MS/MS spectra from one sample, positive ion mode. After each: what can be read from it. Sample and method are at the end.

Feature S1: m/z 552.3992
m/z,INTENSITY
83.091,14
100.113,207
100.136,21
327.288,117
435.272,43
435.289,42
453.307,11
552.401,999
Tentative composition C28H59NO7P+. Observed at 189 s.
Peak formulas, by exact mass: 100.113: C6H14N+ | 327.288: C20H39O3+ | 435.289: C22H44O6P+ | 552.401: precursor

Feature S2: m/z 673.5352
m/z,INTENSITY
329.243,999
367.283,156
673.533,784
Candidate ion formulas, none certain: C37H73N2O8+ (100% of fragment height). Observed at 189 s.

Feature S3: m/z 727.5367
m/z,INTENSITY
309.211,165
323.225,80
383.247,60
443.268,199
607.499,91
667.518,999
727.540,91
Candidate ion formulas, none certain: C40H76N2O7P+ (100% of fragment height). Neutral losses: C2H4O2 to 667.518. Observed at 189 s.

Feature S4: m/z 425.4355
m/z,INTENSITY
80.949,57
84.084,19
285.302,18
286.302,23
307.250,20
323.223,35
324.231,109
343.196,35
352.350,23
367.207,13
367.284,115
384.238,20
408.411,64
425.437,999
Neutral losses: NH3 to 408.411. Observed at 190 s.

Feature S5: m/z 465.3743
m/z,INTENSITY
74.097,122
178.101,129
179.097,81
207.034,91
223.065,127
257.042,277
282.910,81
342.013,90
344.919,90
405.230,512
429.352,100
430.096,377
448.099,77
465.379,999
Tentative composition C29H51O4+. The selected precursor is its M+2 isotope peak. Observed at 202 s.

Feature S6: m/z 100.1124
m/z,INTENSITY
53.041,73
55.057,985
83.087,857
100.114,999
Ion formula C6H14N+; adduct and structure open. Observed at 208 s.

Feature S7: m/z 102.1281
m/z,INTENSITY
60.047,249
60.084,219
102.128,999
Tentative composition C6H16N+. Observed at 208 s.

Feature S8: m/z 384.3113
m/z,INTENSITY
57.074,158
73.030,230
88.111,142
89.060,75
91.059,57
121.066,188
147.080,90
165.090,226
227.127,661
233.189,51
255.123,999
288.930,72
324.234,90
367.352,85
Fragments with one fitting formula: 121.066 C8H9O+, 89.060 C4H9O2+, 88.111 C5H14N+, 73.030 C3H5O2+. Observed at 209 s.

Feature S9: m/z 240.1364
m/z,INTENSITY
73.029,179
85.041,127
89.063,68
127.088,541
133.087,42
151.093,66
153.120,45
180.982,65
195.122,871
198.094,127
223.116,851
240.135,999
Tentative composition C14H19NNaO+. Another ion of the same compound would help confirm this. Much of the strong signal is not assigned to this ion. Observed at 211 s.

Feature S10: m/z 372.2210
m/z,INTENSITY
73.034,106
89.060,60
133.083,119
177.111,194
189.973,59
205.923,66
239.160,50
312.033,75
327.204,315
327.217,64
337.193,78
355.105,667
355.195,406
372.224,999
Neutral losses: NH3 to 355.195. Fragments with one fitting formula: 89.060 C4H9O2+. Observed at 211 s.

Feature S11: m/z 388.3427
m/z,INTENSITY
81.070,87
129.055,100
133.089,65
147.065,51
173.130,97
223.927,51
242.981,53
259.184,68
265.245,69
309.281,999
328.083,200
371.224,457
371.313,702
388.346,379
[M+NH4]+ of C22H42O4; a weak lead is 2-(2-hydroxyethoxy)ethyl (Z)-octadec-9-enoate, CCCCCCCCC=CCCCCCCCC(=O)OCCOCCO or something close to it. Class: Fatty Acyls. Observed at 212 s.
Peak formulas, by exact mass: 81.070: C6H9+ | 129.055: C6H9O3+ | 147.065: C6H11O4+ | 309.281: C20H37O2+ | 371.313: C22H43O4+ | 388.346: precursor
Chance of each structure for C22H42O4 [M+NH4]+: 2-(2-hydroxyethoxy)ethyl (Z)-octadec-9-enoate, CCCCCCCCC=CCCCCCCCC(=O)OCCOCCO, p=0.56 | not listed, p=0.44

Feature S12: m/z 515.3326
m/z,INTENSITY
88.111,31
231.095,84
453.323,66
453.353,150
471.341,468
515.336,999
Tentative composition C29H48NaO6+. This scan alone may not settle the call. Observed at 212 s.
Peak formulas, by exact mass: 471.341: C28H48NaO4+ | 515.336: precursor

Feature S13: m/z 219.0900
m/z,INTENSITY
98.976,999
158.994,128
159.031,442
Likely metal adduct ion. Observed at 213 s.

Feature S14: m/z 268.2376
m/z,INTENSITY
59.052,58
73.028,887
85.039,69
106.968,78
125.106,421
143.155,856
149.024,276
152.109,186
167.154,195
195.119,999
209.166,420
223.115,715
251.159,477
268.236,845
Neutral losses: C3H9N to 209.166. Fragments with one fitting formula: 143.155 C8H19N2+, 85.039 C3H5N2O+. Observed at 213 s.

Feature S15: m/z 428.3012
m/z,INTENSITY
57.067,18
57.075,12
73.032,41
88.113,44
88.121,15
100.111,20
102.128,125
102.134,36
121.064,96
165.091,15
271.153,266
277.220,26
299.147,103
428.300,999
Candidate ion formulas, none certain: C23H42NO6+ (68% of fragment height). Fragments with one fitting formula: 102.128 C6H16N+, 100.111 C6H14N+, 88.113 C5H14N+. Observed at 214 s.

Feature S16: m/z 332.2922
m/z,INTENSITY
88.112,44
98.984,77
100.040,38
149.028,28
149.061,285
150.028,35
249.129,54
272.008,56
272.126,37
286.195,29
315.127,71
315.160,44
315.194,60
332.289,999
Fragments with one fitting formula: 100.040 C4H6NO2+, 88.112 C5H14N+. Observed at 216 s.

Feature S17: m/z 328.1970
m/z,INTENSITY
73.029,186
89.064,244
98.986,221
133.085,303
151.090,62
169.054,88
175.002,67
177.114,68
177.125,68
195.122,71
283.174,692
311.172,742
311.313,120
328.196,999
[M+NH4]+ of C13H26O8; a weak lead is O=COCCOCCOCCOCCOCCOCCO or something close to it. Observed at 219 s.
Peak formulas, by exact mass: 73.029: C3H5O2+ | 133.085: C6H13O3+ | 195.122: C8H19O5+ | 283.174: C12H27O7+ | 311.172: C13H27O8+ | 328.196: precursor
Chance of each structure for C13H26O8 [M+NH4]+: O=COCCOCCOCCOCCOCCOCCO, p=0.40 | not listed, p=0.60

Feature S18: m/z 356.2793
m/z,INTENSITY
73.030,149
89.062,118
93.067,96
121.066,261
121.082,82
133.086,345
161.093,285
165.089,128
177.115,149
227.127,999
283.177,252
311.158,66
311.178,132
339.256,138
Tentative composition C20H38NO4+. Observed at 219 s.
Peak formulas, by exact mass: 227.127: C12H19O4+ | 339.256: C20H35O4+

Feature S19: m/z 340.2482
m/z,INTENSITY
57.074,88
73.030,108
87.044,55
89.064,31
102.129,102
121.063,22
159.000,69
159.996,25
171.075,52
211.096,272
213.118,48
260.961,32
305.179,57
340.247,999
Tentative composition C19H34NO4+. Observed at 221 s.

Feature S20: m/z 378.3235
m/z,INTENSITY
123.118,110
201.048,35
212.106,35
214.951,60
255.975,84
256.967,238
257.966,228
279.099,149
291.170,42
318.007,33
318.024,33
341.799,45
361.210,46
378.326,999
Fragments with one fitting formula: 123.118 C9H15+. Observed at 221 s.

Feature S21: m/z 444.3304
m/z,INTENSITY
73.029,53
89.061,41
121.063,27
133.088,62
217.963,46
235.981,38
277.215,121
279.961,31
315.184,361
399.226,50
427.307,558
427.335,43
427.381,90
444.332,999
Tentatively CC(C)(C)CC(C)(C)c1ccc(OCCOCCOCCOCCOCCO)cc1 (C24H42O6, [M+NH4]+). Class: Benzene and substituted derivatives. This scan alone may not settle the call. Observed at 222 s.
Peak formulas, by exact mass: 73.029: C3H5O2+ | 427.307: C24H43O6+ | 444.332: precursor
Chance of each structure for C24H42O6 [M+NH4]+: CC(C)(C)CC(C)(C)c1ccc(OCCOCCOCCOCCOCCO)cc1, p=0.67 | not listed, p=0.33

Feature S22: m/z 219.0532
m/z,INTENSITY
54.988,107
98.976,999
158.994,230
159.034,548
Likely metal adduct ion. Observed at 224 s.

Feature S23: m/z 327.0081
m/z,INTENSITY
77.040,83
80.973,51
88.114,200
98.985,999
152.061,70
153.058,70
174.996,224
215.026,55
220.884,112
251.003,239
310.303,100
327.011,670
Tentative composition C9H19Cl3O4P+. This spectrum alone may not be enough to confirm it. Observed at 225 s.

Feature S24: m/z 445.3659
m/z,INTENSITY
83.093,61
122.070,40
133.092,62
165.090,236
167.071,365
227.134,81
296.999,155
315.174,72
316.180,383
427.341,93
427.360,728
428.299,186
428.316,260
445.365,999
Tentative composition C29H49O3+. This scan alone may not settle the call. Observed at 225 s.

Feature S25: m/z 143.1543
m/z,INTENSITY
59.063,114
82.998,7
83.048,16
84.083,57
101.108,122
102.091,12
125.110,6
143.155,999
Ion C8H19N2+, likely [M+H]+ of C8H18N2; structure open. Observed at 226 s.

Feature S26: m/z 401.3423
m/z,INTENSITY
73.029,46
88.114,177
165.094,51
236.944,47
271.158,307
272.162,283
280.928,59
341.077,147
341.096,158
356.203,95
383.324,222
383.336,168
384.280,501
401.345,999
Tentative composition C27H45O2+. This scan alone may not settle the call. Observed at 227 s.

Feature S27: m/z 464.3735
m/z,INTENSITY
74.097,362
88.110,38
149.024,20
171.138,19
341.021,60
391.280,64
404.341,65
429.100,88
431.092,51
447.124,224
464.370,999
Tentative composition C28H50NO4+. This scan alone may not settle the call. Observed at 227 s.

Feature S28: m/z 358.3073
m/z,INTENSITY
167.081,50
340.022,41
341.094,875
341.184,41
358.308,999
Tentative composition C22H41NNaO+. Another ion of the same compound would help confirm this. Observed at 229 s.

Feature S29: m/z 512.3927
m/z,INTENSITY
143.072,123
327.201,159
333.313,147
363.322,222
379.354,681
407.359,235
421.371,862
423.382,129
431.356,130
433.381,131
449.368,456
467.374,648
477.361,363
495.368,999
Neutral losses: NH3 to 495.368, CH3NO to 467.374. Observed at 229 s.

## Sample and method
Species: Homo sapiens
Run details: treatment: before acute exercise; method: QTOF positive mode; material: subcutaneous adipose tissue
Title: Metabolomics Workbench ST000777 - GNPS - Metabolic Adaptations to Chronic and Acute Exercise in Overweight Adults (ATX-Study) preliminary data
